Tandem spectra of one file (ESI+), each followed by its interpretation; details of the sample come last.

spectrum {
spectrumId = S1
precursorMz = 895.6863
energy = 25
81.0708 (71.7%) [C6H9+]
93.0707 (34.5%) [C7H9+]
95.0864 (60.2%) [C7H11+]
109.1020 (39.5%) [C8H13+]
121.1019 (35.7%) [C9H13+]
573.4852 (35.9%)
574.4927 (80.0%)
575.4968 (100.0%)
576.5014 (42.3%)
645.4874 (39.5%)
}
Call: The ion is C57H92NaO6+. Likely class: Glycerolipids. This scan alone may not settle the call. The spectrum may be mixed. Elutes at 15.6 min.

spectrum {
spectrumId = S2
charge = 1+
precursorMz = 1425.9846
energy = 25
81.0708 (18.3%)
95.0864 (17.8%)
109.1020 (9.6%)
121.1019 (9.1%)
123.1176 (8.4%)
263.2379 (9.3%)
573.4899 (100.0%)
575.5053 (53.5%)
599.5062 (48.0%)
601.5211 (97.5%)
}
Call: The ion is C79H143O17P2+. Some main peaks are unassigned, so the spectrum may be mixed. Elutes at 15.7 min.

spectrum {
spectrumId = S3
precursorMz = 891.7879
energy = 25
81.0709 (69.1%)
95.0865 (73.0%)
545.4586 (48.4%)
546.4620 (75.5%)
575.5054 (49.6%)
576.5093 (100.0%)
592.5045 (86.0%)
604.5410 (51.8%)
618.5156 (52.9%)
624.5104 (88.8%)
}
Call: The ion is C55H104NO7+. Likely class: Glycerolipids. What was isolated is the M+1 isotope of that ion. The spectrum may be mixed. Elutes at 15.7 min.

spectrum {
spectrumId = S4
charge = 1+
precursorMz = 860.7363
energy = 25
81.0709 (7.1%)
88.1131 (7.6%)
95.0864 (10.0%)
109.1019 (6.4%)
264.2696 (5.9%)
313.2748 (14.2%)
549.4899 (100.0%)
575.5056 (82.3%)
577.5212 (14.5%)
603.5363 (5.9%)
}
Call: By mass alone: 109.1019 C8H13+, 95.0864 C7H11+, 88.1131 C5H14N+, 81.0709 C6H9+. Elutes at 15.7 min.

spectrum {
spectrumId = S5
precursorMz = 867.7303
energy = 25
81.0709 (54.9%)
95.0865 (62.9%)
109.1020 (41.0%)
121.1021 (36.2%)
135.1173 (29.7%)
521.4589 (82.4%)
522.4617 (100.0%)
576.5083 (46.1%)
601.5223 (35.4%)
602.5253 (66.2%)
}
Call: The ion is C55H96NO6+. Likely class: Glycerolipids. What was isolated is the M+1 isotope of that ion. Elutes at 15.8 min.

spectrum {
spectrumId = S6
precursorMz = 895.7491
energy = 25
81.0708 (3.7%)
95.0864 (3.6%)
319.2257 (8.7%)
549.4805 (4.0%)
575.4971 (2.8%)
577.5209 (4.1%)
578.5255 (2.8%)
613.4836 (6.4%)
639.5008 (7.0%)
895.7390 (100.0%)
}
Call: By mass alone: 95.0864 C7H11+, 81.0708 C6H9+. Elutes at 15.7 min.

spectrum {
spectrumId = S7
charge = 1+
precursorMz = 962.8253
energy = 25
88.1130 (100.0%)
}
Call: Ion formula probably C62H108NO6+. Elutes at 15.8 min.

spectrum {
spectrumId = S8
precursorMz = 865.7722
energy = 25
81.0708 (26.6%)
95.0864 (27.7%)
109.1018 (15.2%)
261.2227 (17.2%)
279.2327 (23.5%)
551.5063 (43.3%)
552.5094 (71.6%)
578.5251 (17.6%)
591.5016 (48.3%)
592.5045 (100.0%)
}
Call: The ion is C53H102NO7+. Likely class: Glycerolipids. What was isolated is the M+1 isotope of that ion. Elutes at 15.7 min.

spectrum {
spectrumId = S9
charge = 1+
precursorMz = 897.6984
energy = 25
95.0864 (1.4%) [C7H11+]
547.4738 (1.9%) [C33H64NaO4+]
569.4573 (3.0%) [C35H62NaO4+]
573.4904 (1.6%)
595.4732 (2.7%) [C37H64NaO4+]
617.4567 (1.5%) [C39H62NaO4+]
619.4717 (1.7%)
621.4899 (2.1%) [C39H66NaO4+]
643.4728 (6.8%) [C41H64NaO4+]
897.7010 (100.0%) [C57H94NaO6+ precursor]
}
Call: Likely formula C57H94O6 ([M+Na]+, ion C57H94NaO6+). Likely class: Glycerolipids. This scan alone may not settle the call. Elutes at 15.7 min.

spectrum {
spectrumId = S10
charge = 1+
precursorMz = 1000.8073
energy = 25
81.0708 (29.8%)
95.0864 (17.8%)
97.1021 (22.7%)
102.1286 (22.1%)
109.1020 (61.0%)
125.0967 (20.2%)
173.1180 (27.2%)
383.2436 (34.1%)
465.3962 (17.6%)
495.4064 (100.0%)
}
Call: By mass alone: 109.1020 C8H13+, 102.1286 C6H16N+, 97.1021 C7H13+, 95.0864 C7H11+, 81.0708 C6H9+. Elutes at 15.8 min.

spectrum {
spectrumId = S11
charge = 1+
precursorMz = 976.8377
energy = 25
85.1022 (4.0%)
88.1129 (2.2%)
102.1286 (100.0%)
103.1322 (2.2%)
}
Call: Ion formula probably C63H110NO6+. Elutes at 15.8 min.

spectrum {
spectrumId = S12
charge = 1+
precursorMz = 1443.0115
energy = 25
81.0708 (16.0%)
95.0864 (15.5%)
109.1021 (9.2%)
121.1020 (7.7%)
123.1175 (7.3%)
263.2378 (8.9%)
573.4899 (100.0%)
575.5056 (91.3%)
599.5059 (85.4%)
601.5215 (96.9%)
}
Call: The ion is C79H146NO17P2+. Some main peaks are unassigned, so the spectrum may be mixed. Elutes at 15.8 min.

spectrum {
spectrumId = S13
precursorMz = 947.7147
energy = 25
81.0709 (4.2%) [C6H9+]
95.0865 (4.1%) [C7H11+]
109.1020 (3.7%) [C8H13+]
121.1020 (2.7%) [C9H13+]
601.5210 (2.8%) [C37H70NaO4+]
602.5247 (2.5%)
619.4722 (7.8%)
643.4730 (7.0%) [C41H64NaO4+]
693.4896 (6.4%) [C45H66NaO4+]
947.7144 (100.0%) [C61H96NaO6+ precursor]
}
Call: The ion is C61H96NaO6+. Likely class: Glycerolipids. This scan alone may not settle the call. The spectrum may be mixed. Elutes at 15.6 min.

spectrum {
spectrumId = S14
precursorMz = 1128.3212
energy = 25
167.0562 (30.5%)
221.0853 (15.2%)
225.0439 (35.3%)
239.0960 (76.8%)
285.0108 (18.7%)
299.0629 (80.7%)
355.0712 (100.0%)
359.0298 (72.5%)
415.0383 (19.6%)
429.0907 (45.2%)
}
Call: Reads as siloxane background ion. Elutes at 15.6 min.

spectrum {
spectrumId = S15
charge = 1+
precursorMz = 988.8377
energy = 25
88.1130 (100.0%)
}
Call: Ion formula probably C64H110NO6+. This scan alone may not settle the call. Elutes at 15.8 min.

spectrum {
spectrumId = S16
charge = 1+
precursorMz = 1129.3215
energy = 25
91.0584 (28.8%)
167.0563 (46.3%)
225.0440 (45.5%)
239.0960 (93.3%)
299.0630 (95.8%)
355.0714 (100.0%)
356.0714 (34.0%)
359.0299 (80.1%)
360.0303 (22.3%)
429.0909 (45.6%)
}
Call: Reads as siloxane background ion. Elutes at 15.7 min.

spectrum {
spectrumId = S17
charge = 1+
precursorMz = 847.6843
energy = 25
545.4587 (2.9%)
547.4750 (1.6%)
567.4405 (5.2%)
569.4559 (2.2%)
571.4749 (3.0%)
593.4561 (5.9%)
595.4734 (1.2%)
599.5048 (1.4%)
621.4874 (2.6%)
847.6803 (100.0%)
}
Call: No annotation. Elutes at 15.7 min.

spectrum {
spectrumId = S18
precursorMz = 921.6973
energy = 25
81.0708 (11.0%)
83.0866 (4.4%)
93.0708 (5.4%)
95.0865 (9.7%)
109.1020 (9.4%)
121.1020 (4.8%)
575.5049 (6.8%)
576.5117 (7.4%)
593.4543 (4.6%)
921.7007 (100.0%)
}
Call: By mass alone: 121.1020 C9H13+, 109.1020 C8H13+, 95.0865 C7H11+, 93.0708 C7H9+, 83.0866 C6H11+, 81.0708 C6H9+. The spectrum may be mixed. Elutes at 15.6 min.

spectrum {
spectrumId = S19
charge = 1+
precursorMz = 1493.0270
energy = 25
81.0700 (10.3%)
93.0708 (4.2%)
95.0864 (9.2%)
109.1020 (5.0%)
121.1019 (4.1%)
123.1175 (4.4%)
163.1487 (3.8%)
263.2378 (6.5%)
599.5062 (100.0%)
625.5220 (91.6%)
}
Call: Ion formula probably C83H148NO17P2+. Some main peaks are unassigned, so the spectrum may be mixed. Elutes at 15.6 min.

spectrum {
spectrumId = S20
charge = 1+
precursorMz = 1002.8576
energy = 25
81.0709 (3.0%)
85.1022 (4.8%) [C6H13+]
95.0866 (2.4%)
97.1020 (2.4%)
102.1286 (100.0%)
109.1020 (6.0%) [C8H13+]
173.1182 (2.4%)
495.4068 (2.7%)
496.4103 (5.8%)
497.4129 (3.2%)
}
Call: Ion formula probably C65H112NO6+. This scan alone may not settle the call. Elutes at 15.8 min.

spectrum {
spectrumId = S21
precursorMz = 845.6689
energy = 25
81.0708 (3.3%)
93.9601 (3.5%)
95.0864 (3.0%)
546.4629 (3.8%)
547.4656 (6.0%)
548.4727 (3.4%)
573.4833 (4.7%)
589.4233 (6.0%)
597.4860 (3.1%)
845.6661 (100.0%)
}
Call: The ion is C53H90NaO6+. This scan alone may not settle the call. The spectrum may be mixed. Elutes at 15.6 min.

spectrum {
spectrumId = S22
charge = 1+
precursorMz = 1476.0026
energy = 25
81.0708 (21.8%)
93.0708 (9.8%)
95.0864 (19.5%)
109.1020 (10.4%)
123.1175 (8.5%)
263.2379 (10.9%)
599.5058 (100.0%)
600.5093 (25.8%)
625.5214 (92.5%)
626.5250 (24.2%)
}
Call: Ion formula probably C83H145O17P2+. Some main peaks are unassigned, so the spectrum may be mixed. Elutes at 15.6 min.

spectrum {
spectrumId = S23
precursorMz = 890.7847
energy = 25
81.0708 (44.7%) [C6H9+]
95.0864 (54.9%) [C7H11+]
109.1020 (33.0%) [C8H13+]
313.2747 (32.3%)
545.4589 (91.0%) [C35H61O4+]
575.5057 (100.0%)
591.5015 (84.8%) [C37H67O5+]
603.5373 (46.1%) [C39H71O4+]
617.5116 (44.3%)
623.5064 (89.2%)
}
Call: The ion is C55H104NO7+. Likely class: Glycerolipids. The spectrum may be mixed. Elutes at 15.7 min.

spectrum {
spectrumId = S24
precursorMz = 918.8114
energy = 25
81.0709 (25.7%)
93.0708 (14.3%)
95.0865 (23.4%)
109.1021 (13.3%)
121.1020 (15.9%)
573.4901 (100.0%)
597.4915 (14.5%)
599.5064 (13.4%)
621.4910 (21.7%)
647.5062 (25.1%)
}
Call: Ion formula probably C57H108NO7+. The spectrum may be mixed. Elutes at 15.7 min.

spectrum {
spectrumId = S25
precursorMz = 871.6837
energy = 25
351.2307 (1.8%)
521.4572 (2.3%) [C31H62NaO4+]
543.4391 (3.0%)
589.4211 (1.7%)
591.4452 (1.2%)
595.4749 (1.8%)
617.4559 (3.0%)
621.4904 (1.9%) [C39H66NaO4+]
643.4725 (3.3%) [C41H64NaO4+]
871.6824 (100.0%) [C55H92NaO6+ precursor]
}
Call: Ion formula probably C55H92NaO6+. The spectrum may be mixed. Elutes at 15.7 min.

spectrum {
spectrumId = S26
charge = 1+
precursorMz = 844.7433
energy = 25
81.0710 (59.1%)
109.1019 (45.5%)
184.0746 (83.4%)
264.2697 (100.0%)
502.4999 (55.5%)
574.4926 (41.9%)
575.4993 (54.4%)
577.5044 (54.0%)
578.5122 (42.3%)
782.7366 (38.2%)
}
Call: By mass alone: 109.1019 C8H13+, 81.0710 C6H9+. Elutes at 15.6 min.

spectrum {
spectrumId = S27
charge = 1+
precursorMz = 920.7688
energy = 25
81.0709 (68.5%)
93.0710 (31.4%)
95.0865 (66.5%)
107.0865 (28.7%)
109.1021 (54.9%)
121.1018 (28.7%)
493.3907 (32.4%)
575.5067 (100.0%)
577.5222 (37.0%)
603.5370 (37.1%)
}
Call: Ion formula probably C59H100NO6+. Elutes at 15.6 min.

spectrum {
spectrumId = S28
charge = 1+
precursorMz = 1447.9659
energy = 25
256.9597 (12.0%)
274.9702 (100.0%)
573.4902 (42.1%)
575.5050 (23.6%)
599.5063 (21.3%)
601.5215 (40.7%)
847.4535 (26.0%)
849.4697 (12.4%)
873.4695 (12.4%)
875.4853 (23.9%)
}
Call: Ion formula probably C79H142NaO17P2+. Some main peaks are unassigned, so the spectrum may be mixed. Elutes at 15.7 min.

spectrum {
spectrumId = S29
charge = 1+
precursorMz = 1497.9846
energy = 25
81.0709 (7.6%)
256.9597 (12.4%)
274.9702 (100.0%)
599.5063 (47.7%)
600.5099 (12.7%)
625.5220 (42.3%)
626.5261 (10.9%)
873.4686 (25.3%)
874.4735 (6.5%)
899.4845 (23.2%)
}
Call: Likely formula C83H144O17P2 ([M+Na]+, ion C83H144NaO17P2+). Some main peaks are unassigned, so the spectrum may be mixed. Elutes at 15.6 min.

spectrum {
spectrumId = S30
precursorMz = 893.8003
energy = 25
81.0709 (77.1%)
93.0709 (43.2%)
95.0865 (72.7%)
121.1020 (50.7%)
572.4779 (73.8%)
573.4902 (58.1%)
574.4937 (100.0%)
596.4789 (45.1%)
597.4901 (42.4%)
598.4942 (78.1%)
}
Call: Ion formula probably C55H106NO7+. What was isolated is the M+1 isotope of that ion. The spectrum may be mixed. Elutes at 15.6 min.

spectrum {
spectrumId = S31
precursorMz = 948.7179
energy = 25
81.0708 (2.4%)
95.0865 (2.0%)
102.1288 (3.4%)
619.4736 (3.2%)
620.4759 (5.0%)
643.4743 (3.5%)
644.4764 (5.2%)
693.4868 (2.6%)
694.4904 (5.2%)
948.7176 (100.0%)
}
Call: The ion is C61H96NaO6+. Likely class: Glycerolipids. What was isolated is the M+1 isotope of that ion. The spectrum may be mixed. Elutes at 15.7 min.

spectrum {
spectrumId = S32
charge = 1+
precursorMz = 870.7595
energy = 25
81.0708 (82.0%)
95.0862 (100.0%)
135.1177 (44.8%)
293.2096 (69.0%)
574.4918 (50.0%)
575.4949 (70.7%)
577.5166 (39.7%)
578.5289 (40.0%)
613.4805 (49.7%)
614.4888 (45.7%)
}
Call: The ion is C55H100NO6+. Elutes at 15.7 min.

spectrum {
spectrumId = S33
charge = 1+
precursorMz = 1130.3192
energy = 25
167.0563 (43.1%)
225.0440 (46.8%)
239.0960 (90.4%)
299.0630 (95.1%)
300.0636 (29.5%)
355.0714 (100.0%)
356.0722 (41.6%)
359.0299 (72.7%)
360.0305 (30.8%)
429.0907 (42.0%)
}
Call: Reads as siloxane background ion. Elutes at 15.6 min.

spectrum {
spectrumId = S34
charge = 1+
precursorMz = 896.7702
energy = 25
81.0708 (63.1%) [C6H9+]
83.0864 (33.0%) [C6H11+]
95.0864 (69.5%) [C7H11+]
109.1020 (100.0%) [C8H13+]
173.1182 (29.9%) [C9H17O3+]
467.3754 (94.0%) [C28H51O5+]
549.4887 (72.2%)
598.4929 (44.8%)
599.4984 (46.5%) [C38H65NO4+•]
720.6171 (29.7%) [C44H82NO6+]
}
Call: The ion is C57H102NO6+. Likely class: Glycerolipids. This scan alone may not settle the call. Elutes at 15.8 min.

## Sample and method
Acquired on: Thermo Q Exactive Plus Orbitrap
Method: positive mode, reversed phase C18
Run type: pooled QC
Sample: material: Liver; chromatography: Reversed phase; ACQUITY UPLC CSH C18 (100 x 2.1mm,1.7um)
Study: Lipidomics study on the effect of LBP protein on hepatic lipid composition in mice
